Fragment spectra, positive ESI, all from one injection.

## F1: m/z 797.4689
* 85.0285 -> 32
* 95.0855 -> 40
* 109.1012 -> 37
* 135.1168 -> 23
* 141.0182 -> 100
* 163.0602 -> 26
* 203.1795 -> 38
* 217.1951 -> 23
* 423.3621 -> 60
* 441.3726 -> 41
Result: Fragment formulas: 441.3726 C30H49O2+, 423.3621 C30H47O+, 141.0182 C6H5O4+, 95.0855 C7H11+. Tentatively Soyasaponin III, CC1(C)CC(O)C2(C)CCC3(C)C(=CCC4C5(C)CCC(OC6OC(C(=O)O)C(O)C(O)C6OC6OC(CO)C(O)C(O)C6O)C(C)(CO)C5CCC43C)C2C1 or a related isomer (C42H68O14, [M+H]+). RT = 4.3 min.
Candidates for C42H68O14 [M+H]+, with the chance of each: Soyasaponin III, CC1(C)CC(O)C2(C)CCC3(C)C(=CCC4C5(C)CCC(OC6OC(C(=O)O)C(O)C(O)C6OC6OC(CO)C(O)C(O)C6O)C(C)(CO)C5CCC43C)C2C1 (0.29); other (0.71)

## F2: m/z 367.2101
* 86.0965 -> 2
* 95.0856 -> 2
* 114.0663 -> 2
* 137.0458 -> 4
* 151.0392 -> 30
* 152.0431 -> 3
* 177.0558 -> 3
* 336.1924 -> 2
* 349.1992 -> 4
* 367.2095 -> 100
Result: Likely formula C20H30O6 ([M+H]+, ion C20H31O6+). A better scan would help confirm this. RT = 2.9 min

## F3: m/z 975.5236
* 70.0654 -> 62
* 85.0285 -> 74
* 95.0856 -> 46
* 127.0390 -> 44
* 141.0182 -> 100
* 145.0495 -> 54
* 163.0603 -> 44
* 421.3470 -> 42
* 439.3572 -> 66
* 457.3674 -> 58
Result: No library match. Formula: undetermined. By mass alone: 95.0856 C7H11+, 85.0285 C4H5O2+, 70.0654 C4H8N+. Commonly read as 70.0654 (proline immonium), though other structures fit. RT = 3.6 min

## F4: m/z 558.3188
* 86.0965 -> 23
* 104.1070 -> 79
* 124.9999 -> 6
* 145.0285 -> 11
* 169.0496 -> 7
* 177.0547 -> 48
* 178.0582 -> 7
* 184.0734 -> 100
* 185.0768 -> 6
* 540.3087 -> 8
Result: Assigned ions: 184.0734 C5H15NO4P+, 104.1070 C5H14NO+. Tentatively the lipid LPC 20:5;O (C28H48NO8P, [M+H]+). RT = 4.2 min

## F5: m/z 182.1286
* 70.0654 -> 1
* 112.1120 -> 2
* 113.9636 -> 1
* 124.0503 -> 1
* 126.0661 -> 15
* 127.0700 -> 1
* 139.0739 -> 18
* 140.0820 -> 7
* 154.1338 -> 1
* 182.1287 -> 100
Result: Main product ions: 140.0820 C6H10N3O+, 126.0661 C5H8N3O+, 124.0503 C5H6N3O+, 112.1120 C7H14N+. Likely formula C9H15N3O ([M+H]+, ion C9H16N3O+). RT = 2.2 min

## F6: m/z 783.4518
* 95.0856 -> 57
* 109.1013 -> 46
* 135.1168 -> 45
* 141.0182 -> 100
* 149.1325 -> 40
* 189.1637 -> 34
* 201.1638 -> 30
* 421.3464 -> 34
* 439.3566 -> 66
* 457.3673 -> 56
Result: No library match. Formula: undetermined. By mass alone: 135.1168 C10H15+, 109.1013 C8H13+, 95.0856 C7H11+. RT = 3.9 min

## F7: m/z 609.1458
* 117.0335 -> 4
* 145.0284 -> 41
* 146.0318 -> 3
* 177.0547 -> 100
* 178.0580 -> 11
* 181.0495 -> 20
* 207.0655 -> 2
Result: Assigned ions: 177.0547 C10H9O3+, 145.0284 C9H5O2+. Best ion formula, uncertain: C27H29O16+. RT = 2.7 min

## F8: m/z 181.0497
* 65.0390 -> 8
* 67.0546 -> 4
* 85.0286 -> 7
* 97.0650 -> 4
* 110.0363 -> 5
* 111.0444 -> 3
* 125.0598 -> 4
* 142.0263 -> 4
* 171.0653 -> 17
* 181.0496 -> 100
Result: Assigned ions: 125.0598 C7H9O2+, 97.0650 C6H9O+, 85.0286 C4H5O2+, 65.0390 C5H5+. Tentatively Syringic acid, COc1cc(C(=O)O)cc(OC)c1O (C9H10O5, [M+H-H2O]+). RT = 2.8 min.
Candidates for C9H10O5 [M+H-H2O]+, with the chance of each: Syringic acid, COc1cc(C(=O)O)cc(OC)c1O (0.56); 3-Hydroxy-4,5-dimethoxybenzoic acid, COc1cc(C(=O)O)cc(O)c1OC (0.05); other (0.39)

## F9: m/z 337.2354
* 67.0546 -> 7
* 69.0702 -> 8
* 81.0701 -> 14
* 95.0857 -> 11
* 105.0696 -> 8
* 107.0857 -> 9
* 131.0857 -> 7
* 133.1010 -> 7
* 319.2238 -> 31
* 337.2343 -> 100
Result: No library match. Ranked ion formulas (unconfirmed): C18H34NaO4+, score 0.14. Mass differences fit H2O to 319.2238. By mass alone: 107.0857 C8H11+, 95.0857 C7H11+, 81.0701 C6H9+. RT = 4.2 min

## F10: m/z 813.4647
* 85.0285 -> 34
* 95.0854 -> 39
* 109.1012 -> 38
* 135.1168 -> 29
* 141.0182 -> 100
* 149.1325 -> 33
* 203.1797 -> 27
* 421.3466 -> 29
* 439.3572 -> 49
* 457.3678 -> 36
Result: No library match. Formula: undetermined. By mass alone: 109.1012 C8H13+, 95.0854 C7H11+, 85.0285 C4H5O2+. RT = 3.5 min

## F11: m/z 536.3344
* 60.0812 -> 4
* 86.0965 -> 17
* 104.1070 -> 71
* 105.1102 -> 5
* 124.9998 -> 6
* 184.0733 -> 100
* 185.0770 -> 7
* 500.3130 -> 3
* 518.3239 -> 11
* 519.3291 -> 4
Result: Tentatively the lipid LPC 18:2;O (C26H50NO8P, [M+H]+). RT = 4.4 min

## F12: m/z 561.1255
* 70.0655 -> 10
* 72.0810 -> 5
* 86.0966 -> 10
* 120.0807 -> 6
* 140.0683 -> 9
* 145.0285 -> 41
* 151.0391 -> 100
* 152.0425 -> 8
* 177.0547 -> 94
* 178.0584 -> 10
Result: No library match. Formula: undetermined. By mass alone: 120.0807 C8H10N+, 86.0966 C5H12N+, 70.0655 C4H8N+. RT = 3.0 min

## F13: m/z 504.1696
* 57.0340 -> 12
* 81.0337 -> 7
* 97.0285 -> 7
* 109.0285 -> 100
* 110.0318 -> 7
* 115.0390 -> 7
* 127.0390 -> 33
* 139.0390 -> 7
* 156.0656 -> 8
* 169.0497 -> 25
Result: Fragments: 169.0497 C8H9O4+, 127.0390 C6H7O3+, 109.0285 C6H5O2+, 57.0340 C3H5O+. Best ion formula, uncertain: C21H30NO13+. Likely class: Carboxylic acids and derivatives. RT = 4.0 min

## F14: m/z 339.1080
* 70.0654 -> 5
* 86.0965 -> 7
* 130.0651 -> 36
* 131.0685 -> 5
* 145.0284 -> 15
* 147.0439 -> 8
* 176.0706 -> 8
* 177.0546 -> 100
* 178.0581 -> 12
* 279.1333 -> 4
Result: Fragments: 177.0546 C10H9O3+, 147.0439 C9H7O2+, 145.0284 C9H5O2+. Tentatively COc1cc(C=CC(=O)OC2C(O)OC(CO)C(O)C2O)ccc1O or a related isomer (C16H20O9, [M+H-H2O]+). RT = 1.8 min

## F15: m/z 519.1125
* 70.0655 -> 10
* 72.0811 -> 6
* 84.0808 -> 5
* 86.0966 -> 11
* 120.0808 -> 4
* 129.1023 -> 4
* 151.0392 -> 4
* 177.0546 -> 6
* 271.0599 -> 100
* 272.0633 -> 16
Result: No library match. Formula: undetermined. By mass alone: 86.0966 C5H12N+, 72.0811 C4H10N+, 70.0655 C4H8N+. RT = 2.5 min

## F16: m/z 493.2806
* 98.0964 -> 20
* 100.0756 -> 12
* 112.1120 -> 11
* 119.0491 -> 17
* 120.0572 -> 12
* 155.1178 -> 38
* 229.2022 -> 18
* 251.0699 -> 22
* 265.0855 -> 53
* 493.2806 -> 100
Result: Main product ions: 265.0855 C17H13O3+, 251.0699 C16H11O3+, 155.1178 C8H15N2O+, 98.0964 C6H12N+. Tentatively O=C1C2c3cc(ccc3OC2c2ccc(O)cc2)C2CC(O)=NCCCN1CCCCNCCCN2 or a related isomer (C28H36N4O4, [M+H]+). Likely class: 2-arylbenzofuran flavonoids. RT = 2.2 min.
Candidates for C28H36N4O4 [M+H]+, with the chance of each: O=C1C2c3cc(ccc3OC2c2ccc(O)cc2)C2CC(O)=NCCCN1CCCCNCCCN2 (0.35); O=C1CC2NCCCNCCCCN(CCCN1)C(=O)C=Cc1ccc(O)c(c1)Oc1ccc2cc1 (0.12); O=C1CC2NCCCNCCCCN(CCCN1)C(=O)C1c3c(cccc32)OC1c1ccc(O)cc1 (0.11); O=C1CC2NCCCCNCCCN(CCCN1)C(=O)C1c3cc2ccc3OC1c1ccc(O)cc1 (0.06); other (0.36)

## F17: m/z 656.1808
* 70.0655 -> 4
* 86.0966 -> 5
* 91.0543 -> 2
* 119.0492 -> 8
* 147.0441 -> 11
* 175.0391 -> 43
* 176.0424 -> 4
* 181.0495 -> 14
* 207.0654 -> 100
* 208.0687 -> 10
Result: Assigned ions: 207.0654 C11H11O4+, 181.0495 C9H9O4+, 175.0391 C10H7O3+, 147.0441 C9H7O2+. Likely formula C28H30O17 ([M+NH4]+, ion C28H34NO17+). Likely class: Organooxygen compounds. RT = 3.0 min

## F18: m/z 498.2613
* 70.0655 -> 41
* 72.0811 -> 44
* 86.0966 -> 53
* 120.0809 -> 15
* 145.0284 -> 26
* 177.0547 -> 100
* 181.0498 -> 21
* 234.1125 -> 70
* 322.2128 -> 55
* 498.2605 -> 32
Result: Peaks explained: 322.2128 C17H28N3O3+, 234.1125 C13H16NO3+, 177.0547 C10H9O3+, 86.0966 C5H12N+, 72.0811 C4H10N+, 70.0655 C4H8N+. Tentatively COc1cc(C=CC(=O)NCCCCN(CCCN)C(=O)C=Cc2ccc(O)c(OC)c2)ccc1O or a related isomer (C27H35N3O6, [M+H]+). RT = 2.5 min.
Candidates for C27H35N3O6 [M+H]+, with the chance of each: Di-feruloyl-spermidine, COc1cc(C=CC(=O)NCCCCNCCCNC(=O)C=Cc2ccc(O)c(OC)c2)ccc1O (0.12); COc1cc(C=CC(=O)NCCCN(CCCCN)C(=O)C=Cc2ccc(O)c(OC)c2)ccc1O (0.05); COc1cc(C=CC(=O)NCCCCN(CCCN)C(=O)C=Cc2ccc(O)c(OC)c2)ccc1O (0.04); other (0.79)

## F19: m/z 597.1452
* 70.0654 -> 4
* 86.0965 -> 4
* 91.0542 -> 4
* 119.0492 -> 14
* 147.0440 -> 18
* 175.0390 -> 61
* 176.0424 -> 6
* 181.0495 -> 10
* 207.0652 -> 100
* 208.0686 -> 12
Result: Assigned ions: 207.0652 C11H11O4+, 175.0390 C10H7O3+. Best ion formula, uncertain: C26H29O16+. Likely class: Organooxygen compounds. RT = 2.4 min

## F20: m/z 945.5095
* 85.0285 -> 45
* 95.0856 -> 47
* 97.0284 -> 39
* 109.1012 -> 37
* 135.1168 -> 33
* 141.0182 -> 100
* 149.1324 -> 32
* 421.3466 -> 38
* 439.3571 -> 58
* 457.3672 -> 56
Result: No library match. Formula: undetermined. By mass alone: 109.1012 C8H13+, 95.0856 C7H11+, 85.0285 C4H5O2+. RT = 4.0 min

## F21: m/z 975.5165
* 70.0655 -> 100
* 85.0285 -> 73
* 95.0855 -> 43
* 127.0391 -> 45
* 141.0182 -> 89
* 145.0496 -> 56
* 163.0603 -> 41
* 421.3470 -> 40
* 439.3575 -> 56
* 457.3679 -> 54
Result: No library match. Formula: undetermined. By mass alone: 95.0855 C7H11+, 85.0285 C4H5O2+, 70.0655 C4H8N+. Commonly read as 70.0655 (proline immonium), though other structures fit. RT = 3.8 min

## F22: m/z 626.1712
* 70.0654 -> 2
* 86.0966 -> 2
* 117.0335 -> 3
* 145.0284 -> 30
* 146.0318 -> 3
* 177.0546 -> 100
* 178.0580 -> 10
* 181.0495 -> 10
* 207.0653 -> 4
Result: Peaks explained: 181.0495 C9H9O4+, 177.0546 C10H9O3+, 145.0284 C9H5O2+. Likely formula C27H28O16 ([M+NH4]+, ion C27H32NO16+). RT = 2.9 min

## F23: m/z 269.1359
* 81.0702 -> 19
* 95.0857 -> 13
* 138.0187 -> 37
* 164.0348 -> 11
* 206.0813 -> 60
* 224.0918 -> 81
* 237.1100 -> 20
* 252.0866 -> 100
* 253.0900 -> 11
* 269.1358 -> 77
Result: Ion formula C12H22NaO5+; adduct and structure open. A better scan would help confirm this. Much of the strong signal is not assigned to this ion. RT = 3.1 min

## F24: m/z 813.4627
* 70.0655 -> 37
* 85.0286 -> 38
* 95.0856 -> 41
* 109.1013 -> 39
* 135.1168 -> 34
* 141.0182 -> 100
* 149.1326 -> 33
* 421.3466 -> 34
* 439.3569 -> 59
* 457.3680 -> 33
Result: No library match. Formula: undetermined. By mass alone: 109.1013 C8H13+, 95.0856 C7H11+, 85.0286 C4H5O2+. RT = 3.8 min

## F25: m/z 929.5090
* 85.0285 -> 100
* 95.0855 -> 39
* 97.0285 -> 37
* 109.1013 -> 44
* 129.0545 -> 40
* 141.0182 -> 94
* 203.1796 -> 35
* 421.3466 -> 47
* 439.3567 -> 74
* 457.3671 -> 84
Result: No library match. Formula: undetermined. By mass alone: 109.1013 C8H13+, 95.0855 C7H11+, 85.0285 C4H5O2+. RT = 4.1 min

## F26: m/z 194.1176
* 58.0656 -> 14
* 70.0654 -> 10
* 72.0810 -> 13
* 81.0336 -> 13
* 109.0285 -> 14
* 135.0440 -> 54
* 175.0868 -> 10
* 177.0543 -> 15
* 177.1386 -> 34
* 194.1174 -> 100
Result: Peaks explained: 135.0440 C8H7O2+, 109.0285 C6H5O2+, 58.0656 C3H8N+. Likely formula C11H15NO2 ([M+H]+, ion C11H16NO2+). RT = 1.4 min

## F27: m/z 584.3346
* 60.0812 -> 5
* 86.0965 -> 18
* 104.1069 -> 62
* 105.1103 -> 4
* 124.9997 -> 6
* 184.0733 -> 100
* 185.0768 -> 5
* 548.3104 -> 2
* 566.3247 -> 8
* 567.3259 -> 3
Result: Main product ions: 184.0733 C5H15NO4P+, 104.1069 C5H14NO+, 86.0965 C5H12N+. Tentatively the lipid LPC 22:6;O (C30H50NO8P, [M+H]+). RT = 4.4 min

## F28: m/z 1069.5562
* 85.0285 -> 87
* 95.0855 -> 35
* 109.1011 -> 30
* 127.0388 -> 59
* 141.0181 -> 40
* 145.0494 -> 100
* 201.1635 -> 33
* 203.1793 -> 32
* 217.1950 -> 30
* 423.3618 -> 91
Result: [M+H]+ of C54H84O21; probably Soyasaponin bg, CC1=C(O)C(=O)CC(OC2CC(C)(C)CC3C4=CCC5C6(C)CCC(OC7OC(C(=O)O)C(O)C(O)C7OC7OC(CO)C(O)C(O)C7OC7OC(C)C(O)C(O)C7O)C(C)(CO)C6CCC5(C)C4(C)CCC23C)O1 or a near isomer. RT = 4.6 min.
Candidates, with the chance of each: Soyasaponin bg, CC1=C(O)C(=O)CC(OC2CC(C)(C)CC3C4=CCC5C6(C)CCC(OC7OC(C(=O)O)C(O)C(O)C7OC7OC(CO)C(O)C(O)C7OC7OC(C)C(O)C(O)C7O)C(C)(CO)C6CCC5(C)C4(C)CCC23C)O1 as [M+H]+ (0.21); Primulic acid, CC1OC(OC2C(OC3CCC4(C)C(CCC5(C)C4CC=C4C6CC(C)(C)CCC6(CO)C(O)CC45C)C3(C)C)OC(C(=O)O)C(OC3OC(COC4OC(CO)C(O)C(O)C4O)C(O)C(O)C3O)C2O)C(O)C(O)C1O as [M+H-2H2O]+ (0.03); other (0.76)

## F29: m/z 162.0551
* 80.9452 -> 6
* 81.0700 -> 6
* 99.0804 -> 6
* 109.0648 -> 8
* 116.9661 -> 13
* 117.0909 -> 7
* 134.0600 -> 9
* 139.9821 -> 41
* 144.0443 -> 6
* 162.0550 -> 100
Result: Fragments: 144.0443 C9H6NO+, 134.0600 C8H8NO+. Likely formula C9H7NO2 ([M+H]+, ion C9H8NO2+). RT = 1.7 min

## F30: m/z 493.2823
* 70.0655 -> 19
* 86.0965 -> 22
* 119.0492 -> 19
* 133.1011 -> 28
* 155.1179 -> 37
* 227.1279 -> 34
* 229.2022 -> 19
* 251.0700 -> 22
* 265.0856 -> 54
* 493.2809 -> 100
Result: Likely formula C28H36N4O4 ([M+H]+, ion C28H37N4O4+). A better scan would help confirm this. RT = 2.3 min.
Candidates for C28H36N4O4 [M+H]+, with the chance of each: O=C1C2c3cc(ccc3OC2c2ccc(O)cc2)C2CC(O)=NCCCN1CCCCNCCCN2 (0.30); O=C1CC2NCCCCNCCCN(CCCN1)C(=O)C1c3cc2ccc3OC1c1ccc(O)cc1 (0.07); O=C1CC2NCCCNCCCCN(CCCN1)C(=O)C=Cc1ccc(O)c(c1)Oc1ccc2cc1 (0.06); O=C1CC2NCCCNCCCCN(CCCN1)C(=O)C1c3c(cccc32)OC1c1ccc(O)cc1 (0.05); other (0.52)

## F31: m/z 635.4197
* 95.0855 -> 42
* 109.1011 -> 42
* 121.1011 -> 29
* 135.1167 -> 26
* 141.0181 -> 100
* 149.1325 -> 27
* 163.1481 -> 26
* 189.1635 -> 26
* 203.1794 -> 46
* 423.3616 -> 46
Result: Peaks explained: 423.3616 C30H47O+, 203.1794 C15H23+, 141.0181 C6H5O4+, 121.1011 C9H13+, 109.1011 C8H13+, 95.0855 C7H11+. Likely formula C36H58O9 ([M+H]+, ion C36H59O9+). RT = 4.5 min.
Candidates for C36H58O9 [M+H]+, with the chance of each: soyasapogenol B 3-O-beta-glucuronide, CC1(C)CC(O)C2(C)CCC3(C)C(=CCC4C5(C)CCC(OC6OC(C(=O)O)C(O)C(O)C6O)C(C)(CO)C5CCC43C)C2C1 (0.17); other (0.83)

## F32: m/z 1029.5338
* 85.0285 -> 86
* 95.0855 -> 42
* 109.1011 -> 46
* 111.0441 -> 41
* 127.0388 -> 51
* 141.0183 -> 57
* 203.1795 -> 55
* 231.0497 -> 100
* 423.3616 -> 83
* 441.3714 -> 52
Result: Peaks explained: 441.3714 C30H49O2+, 423.3616 C30H47O+, 231.0497 C9H11O7+, 203.1795 C15H23+, 141.0183 C6H5O4+, 85.0285 C4H5O2+. Tentatively Pisumsaponin I, CC1OC(OC2C(OC3C(OC4CCC5(C)C(CCC6(C)C5CC=C5C7CC(C)(C)CC(OC(=O)CC(=O)O)C7(C)CCC56C)C4(C)CO)OC(C(=O)O)C(O)C3O)OC(CO)C(O)C2O)C(O)C(O)C1O or a related isomer (C51H80O21, [M+H]+). RT = 4.5 min

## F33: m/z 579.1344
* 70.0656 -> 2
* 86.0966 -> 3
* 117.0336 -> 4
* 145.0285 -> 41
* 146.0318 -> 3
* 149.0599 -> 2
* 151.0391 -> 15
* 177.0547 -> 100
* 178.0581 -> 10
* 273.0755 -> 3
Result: Main product ions: 177.0547 C10H9O3+, 145.0285 C9H5O2+. Best ion formula, uncertain: C26H27O15+. RT = 3.0 min

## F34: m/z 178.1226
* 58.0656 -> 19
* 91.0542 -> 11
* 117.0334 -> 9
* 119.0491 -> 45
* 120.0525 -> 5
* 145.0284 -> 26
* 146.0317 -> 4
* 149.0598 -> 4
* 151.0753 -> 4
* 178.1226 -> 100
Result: Likely formula C11H15NO ([M+H]+, ion C11H16NO+). A better scan would help confirm this. RT = 1.7 min

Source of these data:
Species: Mus musculus
Mass spectrometer: Q Exactive
Study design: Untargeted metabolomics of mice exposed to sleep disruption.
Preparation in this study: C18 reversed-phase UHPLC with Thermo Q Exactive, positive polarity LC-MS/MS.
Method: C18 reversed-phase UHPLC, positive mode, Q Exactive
Strain: C57BL/6N
Treatment: sleep disruption (group not specified)
Project: ONR MouseStudy
Keywords: Sleep disruption
